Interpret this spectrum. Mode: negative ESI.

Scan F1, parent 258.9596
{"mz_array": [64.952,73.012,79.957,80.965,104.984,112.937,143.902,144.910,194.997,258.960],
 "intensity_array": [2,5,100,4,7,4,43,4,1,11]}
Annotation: Reads as inorganic or metal-containing ion. Energy setting: 27.5.

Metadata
Source given for the study: Allium macrostemon
MS platform: Q Exactive
Title: Reference metabolome of Allium macrostemon, several tissues, redundant spectra removed
